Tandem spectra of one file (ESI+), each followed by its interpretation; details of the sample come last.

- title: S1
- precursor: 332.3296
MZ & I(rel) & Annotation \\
95.086 & 6 & C7H11+ \\
105.030 & 8 &  \\
109.093 & 5 &  \\
117.934 & 4 &  \\
119.085 & 7 & C9H11+ \\
138.097 & 5 &  \\
147.991 & 6 &  \\
157.967 & 5 &  \\
159.121 & 6 &  \\
159.990 & 5 &  \\
171.883 & 5 &  \\
176.877 & 5 &  \\
184.999 & 5 &  \\
186.859 & 5 &  \\
190.156 & 4 &  \\
196.988 & 8 &  \\
205.869 & 4 &  \\
207.028 & 5 &  \\
211.013 & 5 &  \\
215.110 & 5 &  \\
225.849 & 4 &  \\
227.925 & 5 &  \\
234.892 & 4 &  \\
236.871 & 5 &  \\
237.888 & 4 &  \\
240.267 & 100 & C16H34N+ (C7H8 lost) \\
241.273 & 21 &  \\
242.285 & 5 & C16H36N+ (C7H6 lost) \\
243.007 & 4 &  \\
263.076 & 5 &  \\
276.790 & 5 &  \\
281.918 & 5 &  \\
283.095 & 5 &  \\
301.122 & 5 &  \\
324.955 & 6 &  \\
330.330 & 4 &  \\
//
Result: [M]+ of C23H42N; a weak lead is Benzyl-dimethyl-tetradecylammonium, CCCCCCCCCCCCCC[N+](C)(C)Cc1ccccc1 or something close to it. Elutes at 11.9 min.
Chance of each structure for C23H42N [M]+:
- Benzyl-dimethyl-tetradecylammonium, CCCCCCCCCCCCCC[N+](C)(C)Cc1ccccc1, p=0.57
- not listed, p=0.43

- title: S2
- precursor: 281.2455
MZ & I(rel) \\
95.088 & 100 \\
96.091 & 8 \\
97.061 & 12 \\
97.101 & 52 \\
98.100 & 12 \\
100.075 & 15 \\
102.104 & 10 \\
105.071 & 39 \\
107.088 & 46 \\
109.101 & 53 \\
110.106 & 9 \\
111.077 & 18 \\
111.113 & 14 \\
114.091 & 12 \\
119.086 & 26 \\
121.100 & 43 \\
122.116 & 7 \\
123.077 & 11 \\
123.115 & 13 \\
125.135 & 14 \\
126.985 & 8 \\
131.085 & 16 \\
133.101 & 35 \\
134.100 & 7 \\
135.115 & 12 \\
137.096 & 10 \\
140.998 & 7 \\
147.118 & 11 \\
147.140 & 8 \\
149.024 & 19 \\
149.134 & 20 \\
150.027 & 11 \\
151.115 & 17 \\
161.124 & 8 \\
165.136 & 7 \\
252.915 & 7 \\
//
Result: Ion formula C18H33O2+; adduct and structure open. Much of the strong signal is not assigned to this ion. Elutes at 11.9 min.

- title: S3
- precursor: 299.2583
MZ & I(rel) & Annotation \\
95.085 & 100 & C7H11+ \\
96.091 & 8 &  \\
97.066 & 23 & C6H9O+ \\
97.102 & 26 & C7H13+ \\
98.099 & 7 &  \\
100.076 & 10 &  \\
105.071 & 34 & C8H9+ \\
106.072 & 16 &  \\
107.085 & 19 & C8H11+ \\
108.086 & 8 &  \\
109.062 & 8 &  \\
109.100 & 31 & C8H13+ \\
110.067 & 8 &  \\
110.105 & 16 &  \\
111.119 & 9 & C8H15+ \\
119.086 & 29 & C9H11+ \\
120.088 & 10 &  \\
121.104 & 16 &  \\
123.088 & 8 &  \\
123.118 & 23 & C9H15+ \\
131.928 & 8 &  \\
133.110 & 14 &  \\
135.117 & 13 & C10H15+ \\
137.095 & 17 & C9H13O+ \\
139.113 & 11 & C9H15O+ \\
142.135 & 9 &  \\
145.100 & 8 & C11H13+ \\
147.111 & 8 &  \\
161.136 & 8 &  \\
163.149 & 13 & C12H19+ \\
165.134 & 8 &  \\
173.020 & 8 &  \\
188.030 & 9 &  \\
256.259 & 10 &  \\
265.030 & 9 &  \\
282.052 & 9 &  \\
//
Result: Ion formula probably C18H35O3+. Elutes at 11.9 min.

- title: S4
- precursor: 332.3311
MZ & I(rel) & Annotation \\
95.049 & 7 &  \\
97.067 & 7 &  \\
97.103 & 7 & C7H13+ \\
101.061 & 11 &  \\
114.914 & 6 &  \\
117.073 & 7 &  \\
119.086 & 13 & C9H11+ \\
121.096 & 8 &  \\
121.967 & 9 &  \\
131.034 & 7 &  \\
137.098 & 7 &  \\
147.173 & 7 &  \\
168.869 & 8 &  \\
168.904 & 10 &  \\
172.860 & 11 &  \\
178.085 & 6 &  \\
185.002 & 7 &  \\
185.975 & 9 &  \\
203.891 & 9 &  \\
203.994 & 6 &  \\
205.017 & 7 &  \\
207.021 & 7 &  \\
209.133 & 8 &  \\
211.871 & 7 &  \\
213.037 & 7 &  \\
214.873 & 7 &  \\
219.884 & 7 &  \\
226.869 & 8 &  \\
240.269 & 100 & C16H34N+ (C7H8 lost) \\
241.273 & 10 &  \\
243.076 & 7 &  \\
248.950 & 7 &  \\
267.228 & 7 &  \\
308.926 & 7 &  \\
314.838 & 8 &  \\
316.150 & 7 &  \\
//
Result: [M]+ of C23H42N; a weak lead is Benzyl-dimethyl-tetradecylammonium, CCCCCCCCCCCCCC[N+](C)(C)Cc1ccccc1 or something close to it. Class: Benzene and substituted derivatives. Elutes at 11.9 min.
Chance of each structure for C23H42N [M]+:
- Benzyl-dimethyl-tetradecylammonium, CCCCCCCCCCCCCC[N+](C)(C)Cc1ccccc1, p=0.57
- not listed, p=0.43

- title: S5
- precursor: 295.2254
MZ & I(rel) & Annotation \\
95.060 & 8 &  \\
95.085 & 100 & C7H11+ \\
97.065 & 21 & C6H9O+ \\
97.101 & 9 & C7H13+ \\
100.998 & 7 &  \\
105.068 & 13 & C8H9+ \\
107.087 & 27 & C8H11+ \\
108.088 & 7 &  \\
109.071 & 7 &  \\
109.101 & 20 & C8H13+ \\
115.961 & 17 &  \\
117.962 & 9 &  \\
121.101 & 23 & C9H13+ \\
127.113 & 7 & C8H15O+ \\
130.978 & 8 &  \\
132.089 & 8 &  \\
135.120 & 21 &  \\
145.097 & 6 &  \\
146.982 & 8 &  \\
149.022 & 22 &  \\
149.130 & 7 &  \\
151.111 & 15 & C10H15O+ \\
152.109 & 8 &  \\
153.058 & 7 &  \\
159.113 & 7 &  \\
161.137 & 8 &  \\
165.010 & 6 &  \\
165.971 & 7 &  \\
169.122 & 7 & C10H17O2+ \\
169.162 & 7 &  \\
170.932 & 7 &  \\
173.113 & 7 &  \\
183.139 & 12 & C11H19O2+ \\
206.039 & 7 &  \\
245.879 & 9 &  \\
269.094 & 9 &  \\
//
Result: Ion formula probably C18H31O3+. Elutes at 11.9 min.

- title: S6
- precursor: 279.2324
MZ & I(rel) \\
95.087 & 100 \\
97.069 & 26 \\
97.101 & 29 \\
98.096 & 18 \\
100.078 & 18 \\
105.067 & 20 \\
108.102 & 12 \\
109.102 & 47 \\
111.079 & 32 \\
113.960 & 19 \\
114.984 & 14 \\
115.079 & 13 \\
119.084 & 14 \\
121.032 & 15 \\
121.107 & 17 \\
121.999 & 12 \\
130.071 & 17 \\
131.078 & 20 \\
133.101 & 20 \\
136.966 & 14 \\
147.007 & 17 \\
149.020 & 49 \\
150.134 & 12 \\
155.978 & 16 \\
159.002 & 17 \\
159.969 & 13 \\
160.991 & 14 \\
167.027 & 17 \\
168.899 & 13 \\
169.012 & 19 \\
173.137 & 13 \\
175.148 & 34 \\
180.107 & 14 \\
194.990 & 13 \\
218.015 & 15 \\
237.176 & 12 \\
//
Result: Ion formula probably C18H31O2+. Much of the strong signal is not assigned to this ion. Elutes at 11.9 min.

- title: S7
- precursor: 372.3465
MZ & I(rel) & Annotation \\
95.087 & 55 & C7H11+ \\
96.088 & 10 &  \\
96.962 & 11 &  \\
97.065 & 16 & C6H9O+ \\
97.103 & 13 &  \\
109.099 & 31 & C8H13+ \\
111.081 & 9 & C7H11O+ \\
111.113 & 11 &  \\
114.106 & 9 &  \\
117.970 & 13 &  \\
119.080 & 10 &  \\
121.098 & 24 &  \\
123.118 & 27 & C9H15+ \\
135.118 & 24 & C10H15+ \\
141.132 & 10 &  \\
141.156 & 11 &  \\
142.127 & 8 &  \\
147.111 & 14 &  \\
149.135 & 11 &  \\
167.152 & 8 &  \\
175.146 & 8 & C13H19+ \\
176.183 & 9 &  \\
189.025 & 9 &  \\
194.970 & 11 &  \\
201.863 & 8 &  \\
211.043 & 8 &  \\
219.890 & 11 &  \\
239.127 & 11 &  \\
267.010 & 9 &  \\
283.263 & 100 & C18H35O2+ (C4H11NO lost) \\
284.261 & 15 & C17H34NO2+ (C5H12O lost) \\
284.300 & 15 &  \\
285.005 & 9 &  \\
289.303 & 8 &  \\
325.329 & 16 &  \\
328.910 & 9 &  \\
//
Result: Ion formula probably C22H46NO3+. Elutes at 11.9 min.

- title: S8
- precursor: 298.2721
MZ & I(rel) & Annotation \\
95.048 & 12 & C6H7O+ \\
95.086 & 100 & C7H11+ \\
97.102 & 35 & C7H13+ \\
98.102 & 9 &  \\
99.074 & 12 &  \\
105.070 & 22 & C8H9+ \\
107.086 & 55 & C8H11+ \\
109.063 & 18 & C7H9O+ \\
109.100 & 55 & C8H13+ \\
110.104 & 14 &  \\
111.084 & 9 &  \\
112.085 & 9 &  \\
113.061 & 10 & C6H9O2+ \\
116.975 & 9 &  \\
117.073 & 9 &  \\
119.087 & 23 & C9H11+ \\
121.101 & 51 & C9H13+ \\
122.110 & 12 &  \\
123.123 & 10 &  \\
128.104 & 9 &  \\
131.083 & 10 &  \\
133.098 & 17 &  \\
135.116 & 19 & C10H15+ \\
143.963 & 12 &  \\
148.135 & 11 & C7H18NO2+ \\
149.133 & 17 & C11H17+ \\
153.132 & 18 &  \\
155.106 & 9 & C9H15O2+ \\
156.147 & 12 &  \\
160.986 & 9 &  \\
173.112 & 9 &  \\
173.873 & 11 &  \\
174.126 & 9 &  \\
201.099 & 9 &  \\
243.085 & 9 &  \\
265.912 & 9 &  \\
//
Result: Ion formula probably C18H36NO2+. Elutes at 12.0 min.

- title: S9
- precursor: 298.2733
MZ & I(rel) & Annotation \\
95.050 & 9 & C6H7O+ \\
95.086 & 100 & C7H11+ \\
96.091 & 9 &  \\
97.068 & 6 &  \\
97.103 & 24 & C7H13+ \\
98.104 & 8 &  \\
100.076 & 6 &  \\
105.070 & 13 & C8H9+ \\
107.084 & 12 & C8H11+ \\
109.101 & 48 & C8H13+ \\
110.104 & 19 &  \\
111.080 & 11 & C7H11O+ \\
111.115 & 5 & C8H15+ \\
116.969 & 5 &  \\
119.087 & 20 & C9H11+ \\
121.101 & 34 & C9H13+ \\
123.076 & 6 &  \\
123.115 & 20 & C9H15+ \\
124.117 & 6 &  \\
129.111 & 6 &  \\
133.101 & 25 & C10H13+ \\
135.116 & 14 & C10H15+ \\
137.101 & 8 &  \\
137.138 & 6 &  \\
139.109 & 14 &  \\
145.104 & 5 &  \\
148.120 & 6 &  \\
149.939 & 6 &  \\
155.107 & 5 & C9H15O2+ \\
155.140 & 7 &  \\
163.161 & 6 &  \\
167.144 & 6 & C11H19O+ \\
169.126 & 5 &  \\
172.129 & 5 &  \\
173.121 & 9 &  \\
287.128 & 8 &  \\
//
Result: Ion formula probably C18H36NO2+. Elutes at 12.0 min.

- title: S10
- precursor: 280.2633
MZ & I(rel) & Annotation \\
95.087 & 100 & C7H11+ \\
96.090 & 11 &  \\
97.064 & 9 & C6H9O+ \\
97.102 & 10 & C7H13+ \\
100.080 & 16 &  \\
105.071 & 12 & C8H9+ \\
107.087 & 35 & C8H11+ \\
109.101 & 17 & C8H13+ \\
111.081 & 9 & C7H11O+ \\
111.120 & 11 &  \\
112.120 & 8 &  \\
113.963 & 9 &  \\
114.090 & 7 & C6H12NO+ \\
119.083 & 24 &  \\
121.105 & 36 &  \\
122.021 & 7 &  \\
123.078 & 12 &  \\
126.091 & 9 & C7H12NO+ \\
126.981 & 7 &  \\
133.100 & 18 & C10H13+ \\
137.096 & 8 & C9H13O+ \\
137.128 & 8 &  \\
147.112 & 11 &  \\
149.024 & 32 &  \\
160.133 & 10 &  \\
163.905 & 7 &  \\
165.025 & 8 &  \\
169.009 & 9 &  \\
171.012 & 8 &  \\
173.137 & 7 &  \\
175.885 & 8 &  \\
200.883 & 8 &  \\
209.880 & 7 &  \\
239.995 & 8 &  \\
240.270 & 8 &  \\
240.298 & 7 &  \\
//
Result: Ion formula probably C18H34NO+. Elutes at 12.0 min.

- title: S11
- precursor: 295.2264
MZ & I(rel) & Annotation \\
95.051 & 21 & C6H7O+ \\
95.086 & 100 & C7H11+ \\
96.051 & 10 &  \\
96.086 & 10 &  \\
97.064 & 24 & C6H9O+ \\
97.105 & 22 &  \\
98.071 & 19 &  \\
99.047 & 10 &  \\
105.070 & 43 & C8H9+ \\
107.086 & 68 & C8H11+ \\
109.065 & 11 & C7H9O+ \\
109.103 & 71 & C8H13+ \\
115.964 & 15 &  \\
117.959 & 16 &  \\
118.964 & 12 &  \\
119.083 & 23 &  \\
121.101 & 41 & C9H13+ \\
122.070 & 10 &  \\
127.112 & 10 & C8H15O+ \\
131.973 & 11 &  \\
133.066 & 9 & C9H9O+ \\
133.099 & 10 &  \\
134.106 & 12 &  \\
147.117 & 20 & C11H15+ \\
149.024 & 19 &  \\
151.112 & 16 & C10H15O+ \\
153.123 & 23 &  \\
155.103 & 13 &  \\
155.153 & 11 &  \\
156.136 & 12 &  \\
159.112 & 16 &  \\
165.023 & 15 &  \\
165.124 & 30 &  \\
169.125 & 11 &  \\
172.128 & 11 &  \\
229.879 & 13 &  \\
//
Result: Ion formula probably C18H31O3+. Elutes at 12.0 min.

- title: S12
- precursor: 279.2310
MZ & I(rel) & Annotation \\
95.087 & 100 & C7H11+ \\
97.064 & 12 & C6H9O+ \\
97.106 & 20 &  \\
100.077 & 9 &  \\
105.072 & 21 &  \\
107.087 & 41 & C8H11+ \\
109.100 & 49 & C8H13+ \\
111.080 & 12 & C7H11O+ \\
111.116 & 7 & C8H15+ \\
113.959 & 6 &  \\
116.968 & 5 &  \\
119.085 & 6 & C9H11+ \\
121.032 & 6 &  \\
121.102 & 29 & C9H13+ \\
123.117 & 9 & C9H15+ \\
128.134 & 5 &  \\
129.001 & 5 &  \\
130.999 & 7 &  \\
133.099 & 15 &  \\
135.117 & 15 & C10H15+ \\
139.111 & 5 & C9H15O+ \\
140.998 & 6 &  \\
142.975 & 5 &  \\
147.116 & 8 & C11H15+ \\
149.022 & 42 &  \\
149.131 & 7 & C11H17+ \\
149.159 & 5 &  \\
151.118 & 5 &  \\
155.014 & 9 &  \\
161.128 & 8 &  \\
163.147 & 5 & C12H19+ \\
171.000 & 7 &  \\
178.166 & 5 &  \\
190.914 & 5 &  \\
199.154 & 5 &  \\
212.016 & 7 &  \\
//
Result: Ion formula probably C18H31O2+. Elutes at 12.0 min.

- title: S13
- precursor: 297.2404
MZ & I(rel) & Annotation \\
95.086 & 100 & C7H11+ \\
96.094 & 5 &  \\
97.064 & 8 & C6H9O+ \\
97.101 & 19 & C7H13+ \\
99.089 & 5 &  \\
105.070 & 15 & C8H9+ \\
107.087 & 36 & C8H11+ \\
108.086 & 13 &  \\
109.101 & 37 & C8H13+ \\
110.107 & 7 &  \\
111.077 & 12 &  \\
119.087 & 11 & C9H11+ \\
119.953 & 6 &  \\
121.102 & 23 & C9H13+ \\
123.117 & 17 & C9H15+ \\
125.099 & 7 &  \\
131.087 & 7 & C10H11+ \\
133.102 & 22 & C10H13+ \\
135.116 & 16 & C10H15+ \\
136.116 & 4 &  \\
137.094 & 4 &  \\
137.124 & 8 &  \\
141.993 & 6 &  \\
145.103 & 14 & C11H13+ \\
147.121 & 14 &  \\
149.131 & 10 & C11H17+ \\
151.108 & 4 &  \\
169.122 & 8 & C10H17O2+ \\
174.142 & 5 &  \\
183.133 & 4 &  \\
189.167 & 4 &  \\
206.029 & 5 &  \\
210.019 & 4 &  \\
221.234 & 5 &  \\
235.002 & 5 &  \\
273.135 & 4 &  \\
//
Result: Ion formula probably C18H33O3+. Elutes at 12.0 min.

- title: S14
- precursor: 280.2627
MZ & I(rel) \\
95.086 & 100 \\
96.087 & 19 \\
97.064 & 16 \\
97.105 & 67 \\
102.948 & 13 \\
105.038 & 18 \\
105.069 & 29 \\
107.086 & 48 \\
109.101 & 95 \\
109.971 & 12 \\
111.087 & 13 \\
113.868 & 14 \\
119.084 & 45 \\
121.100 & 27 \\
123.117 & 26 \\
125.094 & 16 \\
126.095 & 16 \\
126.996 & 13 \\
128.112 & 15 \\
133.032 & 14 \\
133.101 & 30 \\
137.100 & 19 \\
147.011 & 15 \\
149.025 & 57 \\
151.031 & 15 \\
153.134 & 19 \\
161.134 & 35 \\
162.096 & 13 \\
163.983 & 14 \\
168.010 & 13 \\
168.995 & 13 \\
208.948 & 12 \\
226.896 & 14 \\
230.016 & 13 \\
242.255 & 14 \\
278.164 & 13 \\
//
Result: Ion formula probably C18H34NO+. Much of the strong signal is not assigned to this ion. Elutes at 12.1 min.

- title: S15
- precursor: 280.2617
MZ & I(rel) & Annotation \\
95.086 & 100 & C7H11+ \\
96.085 & 7 &  \\
97.066 & 27 & C6H9O+ \\
97.102 & 24 & C7H13+ \\
100.077 & 17 & C5H10NO+ \\
100.114 & 10 & C6H14N+ \\
105.069 & 29 & C8H9+ \\
107.084 & 20 & C8H11+ \\
108.083 & 11 &  \\
109.104 & 37 &  \\
110.095 & 7 & C7H12N+ \\
111.079 & 12 & C7H11O+ \\
111.120 & 9 &  \\
114.092 & 7 & C6H12NO+ \\
119.085 & 21 & C9H11+ \\
121.103 & 23 &  \\
123.114 & 9 &  \\
128.107 & 9 & C7H14NO+ \\
130.023 & 6 &  \\
133.101 & 11 & C10H13+ \\
135.148 & 7 &  \\
135.988 & 7 &  \\
136.081 & 6 &  \\
137.099 & 7 &  \\
137.134 & 11 & C10H17+ \\
139.113 & 12 & C9H15O+ \\
147.116 & 11 & C11H15+ \\
148.083 & 6 &  \\
149.025 & 52 &  \\
151.108 & 13 &  \\
161.128 & 9 &  \\
168.030 & 6 &  \\
196.047 & 7 &  \\
202.074 & 8 &  \\
236.064 & 7 &  \\
240.256 & 7 &  \\
//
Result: Ion formula probably C18H34NO+. This scan alone may not settle the call. Elutes at 12.1 min.

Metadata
Source: Penicillium solitum
Acquired on: compact
Preparation in this study: Cultures grown on Cheese Curd Agar, extracted with acetonitrile, analysed by LC-MS/MS on a Bruker compact instrument.
Medium: Cheese Curd Agar
Extract: acetonitrile
Method: LC-MS/MS, Bruker compact
Genotype: laeA knockout
Study: 20200304 WT laeA P.solitum extracts
Tags: fungi, laeA
Accession: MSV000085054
